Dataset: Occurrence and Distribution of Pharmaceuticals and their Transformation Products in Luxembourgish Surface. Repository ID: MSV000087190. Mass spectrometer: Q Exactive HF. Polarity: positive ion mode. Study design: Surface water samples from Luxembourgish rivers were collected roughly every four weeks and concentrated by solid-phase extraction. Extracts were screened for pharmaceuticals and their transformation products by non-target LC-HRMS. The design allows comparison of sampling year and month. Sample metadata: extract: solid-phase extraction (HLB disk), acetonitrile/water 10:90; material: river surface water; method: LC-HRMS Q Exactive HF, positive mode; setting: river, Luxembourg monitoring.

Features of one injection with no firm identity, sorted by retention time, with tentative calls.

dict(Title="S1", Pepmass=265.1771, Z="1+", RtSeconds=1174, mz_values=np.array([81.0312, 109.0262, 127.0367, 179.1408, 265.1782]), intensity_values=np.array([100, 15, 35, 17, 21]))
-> Candidate ion formulas, none certain: C14H26NaO3+ (score 0.19, explains 88%). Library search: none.

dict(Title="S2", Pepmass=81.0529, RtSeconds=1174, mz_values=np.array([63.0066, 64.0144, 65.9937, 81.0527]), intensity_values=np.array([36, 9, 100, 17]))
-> Tentative composition C5H6N+. What was isolated is the M+1 isotope of that ion.

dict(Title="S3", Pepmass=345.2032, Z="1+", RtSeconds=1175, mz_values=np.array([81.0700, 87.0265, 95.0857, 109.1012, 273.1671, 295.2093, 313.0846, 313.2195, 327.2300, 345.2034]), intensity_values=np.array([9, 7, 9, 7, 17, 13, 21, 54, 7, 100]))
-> The ion is C19H30NaO4+. This scan alone may not settle the call.

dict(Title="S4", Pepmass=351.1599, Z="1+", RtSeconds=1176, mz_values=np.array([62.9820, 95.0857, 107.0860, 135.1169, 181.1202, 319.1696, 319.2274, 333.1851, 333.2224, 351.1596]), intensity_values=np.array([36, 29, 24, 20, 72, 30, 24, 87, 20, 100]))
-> Fragments with one fitting formula: 135.1169 C10H15+, 107.0860 C8H11+, 95.0857 C7H11+. No confident formula. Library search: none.

dict(Title="S5", Pepmass=333.2033, Z="1+", RtSeconds=1177, mz_values=np.array([81.0700, 95.0857, 109.1014, 121.1013, 287.2006, 301.1785, 315.1742, 315.1949, 315.2313, 333.2042]), intensity_values=np.array([5, 6, 4, 4, 4, 4, 4, 4, 5, 100]), assignment=["C6H9+", "C7H11+", "C8H13+", "C9H13+", "", "C17H26NaO3+ loss of CH4O", "", "", "", "precursor"])
-> Tentative composition C18H30NaO4+. Estimated probability 0.57.

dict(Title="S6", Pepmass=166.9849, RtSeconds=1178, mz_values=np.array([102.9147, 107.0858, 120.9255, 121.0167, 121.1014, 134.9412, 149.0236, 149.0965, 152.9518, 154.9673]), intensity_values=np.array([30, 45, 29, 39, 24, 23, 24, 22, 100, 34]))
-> Reads as inorganic or metal-containing ion. This scan alone may not settle the call. Estimated probability 0.78.

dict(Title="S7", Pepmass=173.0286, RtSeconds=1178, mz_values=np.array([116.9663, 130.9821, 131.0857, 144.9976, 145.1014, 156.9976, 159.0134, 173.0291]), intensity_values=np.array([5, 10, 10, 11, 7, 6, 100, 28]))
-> Losses from the precursor: C2H4 to 144.9976, C3H6 to 130.9821. No confident formula. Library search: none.

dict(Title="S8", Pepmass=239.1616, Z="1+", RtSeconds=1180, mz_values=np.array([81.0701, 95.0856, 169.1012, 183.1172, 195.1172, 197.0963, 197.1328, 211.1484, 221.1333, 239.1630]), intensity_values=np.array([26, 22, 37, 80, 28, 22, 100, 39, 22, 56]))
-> No confident formula. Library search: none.

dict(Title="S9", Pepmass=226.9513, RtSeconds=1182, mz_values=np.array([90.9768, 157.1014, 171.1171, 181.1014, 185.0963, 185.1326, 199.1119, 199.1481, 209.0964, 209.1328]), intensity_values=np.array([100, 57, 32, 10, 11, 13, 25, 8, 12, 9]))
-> Reads as salt cluster ion (C3H3O6Na4+). Estimated probability 0.95.

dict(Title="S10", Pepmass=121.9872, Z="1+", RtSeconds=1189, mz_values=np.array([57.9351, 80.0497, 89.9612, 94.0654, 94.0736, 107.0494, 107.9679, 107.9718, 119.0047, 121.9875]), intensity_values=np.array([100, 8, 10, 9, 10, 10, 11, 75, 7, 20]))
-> Reads as inorganic or metal-containing ion. Estimated probability 0.80.

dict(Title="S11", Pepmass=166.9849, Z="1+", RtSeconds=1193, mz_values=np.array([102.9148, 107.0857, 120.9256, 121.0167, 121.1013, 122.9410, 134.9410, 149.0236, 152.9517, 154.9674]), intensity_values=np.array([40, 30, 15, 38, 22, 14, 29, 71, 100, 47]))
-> Reads as inorganic or metal-containing ion. This scan alone may not settle the call. Estimated probability 0.78.

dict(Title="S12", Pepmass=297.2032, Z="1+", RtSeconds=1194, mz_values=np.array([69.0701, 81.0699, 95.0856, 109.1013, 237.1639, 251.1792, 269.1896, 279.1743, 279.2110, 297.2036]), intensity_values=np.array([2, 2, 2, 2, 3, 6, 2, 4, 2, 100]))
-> Fragments with one fitting formula: 95.0856 C7H11+, 81.0699 C6H9+, 69.0701 C5H9+. No confident formula. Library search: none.

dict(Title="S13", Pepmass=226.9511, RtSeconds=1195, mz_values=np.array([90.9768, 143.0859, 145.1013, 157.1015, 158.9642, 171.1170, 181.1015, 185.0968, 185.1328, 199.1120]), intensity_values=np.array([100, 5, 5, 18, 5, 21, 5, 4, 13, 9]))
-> Reads as salt cluster ion (C3HO4F3Na3+). Estimated probability 0.97.

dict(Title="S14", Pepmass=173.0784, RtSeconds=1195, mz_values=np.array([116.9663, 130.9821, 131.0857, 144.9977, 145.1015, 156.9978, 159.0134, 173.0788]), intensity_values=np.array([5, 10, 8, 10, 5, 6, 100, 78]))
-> Tentative composition C6H14NaO4+. This ion alone may not settle the call.

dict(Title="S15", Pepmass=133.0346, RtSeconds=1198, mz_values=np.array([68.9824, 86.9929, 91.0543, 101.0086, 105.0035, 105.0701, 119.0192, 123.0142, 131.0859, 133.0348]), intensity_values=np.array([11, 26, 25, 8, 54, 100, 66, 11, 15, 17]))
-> Reads as magnesium adduct ion (MgC3H9O4+). Estimated probability 0.83.

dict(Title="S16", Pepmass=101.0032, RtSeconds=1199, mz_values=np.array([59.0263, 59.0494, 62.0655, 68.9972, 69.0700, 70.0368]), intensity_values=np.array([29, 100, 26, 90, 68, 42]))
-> The ion is C2H6NaOS+. This ion alone may not settle the call.

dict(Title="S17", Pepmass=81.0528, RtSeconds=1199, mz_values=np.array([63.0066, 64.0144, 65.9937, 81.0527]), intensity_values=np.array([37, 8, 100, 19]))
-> Tentative composition C5H6N+. What was isolated is the M+1 isotope of that ion.

dict(Title="S18", Pepmass=319.2240, Z="1+", RtSeconds=1199, mz_values=np.array([81.0699, 95.0858, 109.1013, 123.1170, 135.1170, 255.2110, 273.2218, 287.1984, 301.2159, 319.2249]), intensity_values=np.array([2, 3, 2, 2, 2, 2, 2, 3, 3, 100]), assignment=["C6H9+", "C7H11+", "C8H13+", "C9H15+ loss of C9H17NaO3", "C10H15+ loss of C8H17NaO3", "", "", "C17H28NaO2+ loss of CH4O", "", "precursor"])
-> Ion C18H32NaO3+, likely [M+Na]+ of C18H32O3; structure open. Estimated probability 0.74.

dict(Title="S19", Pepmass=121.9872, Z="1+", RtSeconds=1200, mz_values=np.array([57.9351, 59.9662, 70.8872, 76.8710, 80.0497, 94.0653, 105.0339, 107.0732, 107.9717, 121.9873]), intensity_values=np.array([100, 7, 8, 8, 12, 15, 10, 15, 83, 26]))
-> Reads as inorganic or metal-containing ion. Estimated probability 0.80.

dict(Title="S20", Pepmass=338.3412, Z="1+", RtSeconds=1209, mz_values=np.array([57.0702, 69.0701, 71.0857, 81.0700, 83.0857, 95.0858, 97.1014, 111.1170, 135.1172, 338.3421]), intensity_values=np.array([59, 62, 50, 46, 92, 60, 100, 47, 49, 66]), assignment=["C4H9+", "C5H9+", "C5H11+", "C6H9+", "C6H11+", "C7H11+", "C7H13+", "C8H15+", "C10H15+", "precursor"])
-> Ion C22H44NO+, likely [M+H]+ of C22H43NO; structure open. Likely class: Fatty Acyls. Estimated probability 0.95.

dict(Title="S21", Pepmass=321.2397, Z="1+", RtSeconds=1210, mz_values=np.array([69.0700, 83.0856, 95.0857, 97.1012, 109.1014, 120.9663, 177.0523, 205.0603, 303.2315, 321.2401]), intensity_values=np.array([5, 5, 6, 5, 5, 19, 5, 5, 4, 100]), assignment=["C5H9+", "C6H11+", "C7H11+", "C7H13+", "C8H13+", "", "", "", "", "precursor"])
-> Tentative composition C18H34NaO3+. Estimated probability 0.60.

dict(Title="S22", Pepmass=319.2238, RtSeconds=1212, mz_values=np.array([81.0700, 83.0857, 95.0858, 109.1015, 123.1170, 135.1171, 173.1330, 287.1988, 301.2161, 319.2252]), intensity_values=np.array([7, 4, 9, 8, 5, 4, 5, 6, 8, 100]), assignment=["C6H9+", "C6H11+", "C7H11+", "C8H13+", "C9H15+ loss of C9H17NaO3", "C10H15+ loss of C8H17NaO3", "C13H17+ loss of C5H15NaO3", "C17H28NaO2+ loss of CH4O", "", "precursor"])
-> Tentative composition C18H32NaO3+. This scan alone may not settle the call. Estimated probability 0.82.

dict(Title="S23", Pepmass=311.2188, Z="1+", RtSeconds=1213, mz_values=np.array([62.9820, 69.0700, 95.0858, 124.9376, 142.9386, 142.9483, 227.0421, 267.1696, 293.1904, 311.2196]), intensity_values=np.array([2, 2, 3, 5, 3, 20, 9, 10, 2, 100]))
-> Fragments with one fitting formula: 95.0858 C7H11+, 69.0700 C5H9+. No confident formula. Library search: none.

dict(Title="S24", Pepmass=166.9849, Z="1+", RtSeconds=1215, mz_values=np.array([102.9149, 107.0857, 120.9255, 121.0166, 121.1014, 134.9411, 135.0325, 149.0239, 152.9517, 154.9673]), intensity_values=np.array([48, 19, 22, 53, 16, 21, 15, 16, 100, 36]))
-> Reads as inorganic or metal-containing ion. This scan alone may not settle the call. Estimated probability 0.78.

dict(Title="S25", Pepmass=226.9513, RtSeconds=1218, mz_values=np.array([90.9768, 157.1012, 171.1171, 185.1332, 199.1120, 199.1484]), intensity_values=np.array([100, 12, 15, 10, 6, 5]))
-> Reads as salt cluster ion (C3HO4F3Na3+). Estimated probability 0.97.

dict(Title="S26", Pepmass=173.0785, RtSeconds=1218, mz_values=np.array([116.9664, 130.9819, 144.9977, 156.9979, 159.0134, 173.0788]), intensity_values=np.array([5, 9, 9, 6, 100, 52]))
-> Tentative composition C6H14NaO4+. This ion alone may not settle the call. Some main peaks are unassigned, so the spectrum may be mixed.

dict(Title="S27", Pepmass=321.2397, RtSeconds=1221, mz_values=np.array([69.0699, 81.0701, 83.0856, 95.0856, 97.1015, 109.1014, 123.1170, 279.1843, 289.2147, 321.2403]), intensity_values=np.array([5, 5, 6, 4, 4, 4, 3, 3, 3, 100]), assignment=["C5H9+", "C6H9+", "C6H11+", "C7H11+", "C7H13+", "C8H13+", "C9H15+ loss of C9H19NaO3", "", "C17H30NaO2+ loss of CH4O", "precursor"])
-> Tentative composition C18H34NaO3+. Estimated probability 0.50.

dict(Title="S28", Pepmass=338.3416, Z="1+", RtSeconds=1221, mz_values=np.array([57.0701, 69.0700, 71.0856, 81.0700, 83.0856, 95.0857, 97.1014, 111.1170, 135.1170, 338.3415]), intensity_values=np.array([62, 64, 48, 53, 100, 52, 98, 50, 53, 63]), assignment=["C4H9+", "C5H9+", "C5H11+", "C6H9+", "C6H11+", "C7H11+", "C7H13+", "C8H15+", "C10H15+", "precursor"])
-> Ion C22H44NO+, likely [M+H]+ of C22H43NO; structure open. Likely class: Fatty Acyls. Estimated probability 0.95.

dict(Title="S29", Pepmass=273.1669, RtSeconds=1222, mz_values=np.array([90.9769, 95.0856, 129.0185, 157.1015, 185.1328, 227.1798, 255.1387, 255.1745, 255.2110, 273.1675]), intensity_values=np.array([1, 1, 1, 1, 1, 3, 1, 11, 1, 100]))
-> Fragments with one fitting formula: 157.1015 C12H13+, 95.0856 C7H11+. No confident formula. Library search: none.

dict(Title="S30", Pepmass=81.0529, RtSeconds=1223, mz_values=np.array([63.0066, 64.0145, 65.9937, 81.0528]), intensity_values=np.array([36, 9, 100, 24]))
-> Tentative composition C5H6N+. What was isolated is the M+1 isotope of that ion.

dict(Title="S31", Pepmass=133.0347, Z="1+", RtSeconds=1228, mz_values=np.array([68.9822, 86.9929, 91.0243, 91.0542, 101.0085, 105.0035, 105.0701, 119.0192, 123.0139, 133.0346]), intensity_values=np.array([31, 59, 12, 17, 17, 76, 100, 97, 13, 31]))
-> Reads as magnesium adduct ion (MgC3H9O4+). Estimated probability 0.83.

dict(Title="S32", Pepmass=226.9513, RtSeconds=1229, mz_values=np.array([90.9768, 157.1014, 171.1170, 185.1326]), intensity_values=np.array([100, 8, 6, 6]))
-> Reads as salt cluster ion (C3HO4F3Na3+). Estimated probability 0.97.

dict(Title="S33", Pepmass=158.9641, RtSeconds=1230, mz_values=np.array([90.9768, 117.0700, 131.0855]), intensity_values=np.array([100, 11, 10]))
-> Reads as inorganic or metal-containing ion. Estimated probability 0.80.

dict(Title="S34", Pepmass=338.3414, Z="1+", RtSeconds=1234, mz_values=np.array([57.0702, 69.0700, 71.0857, 81.0701, 83.0857, 95.0857, 97.1014, 111.1170, 135.1170, 338.3419]), intensity_values=np.array([56, 62, 50, 48, 100, 49, 97, 53, 45, 57]), assignment=["C4H9+", "C5H9+", "C5H11+", "C6H9+", "C6H11+", "C7H11+", "C7H13+", "C8H15+", "C10H15+", "precursor"])
-> Ion C22H44NO+, likely [M+H]+ of C22H43NO; structure open. Likely class: Fatty Acyls. Estimated probability 0.95.
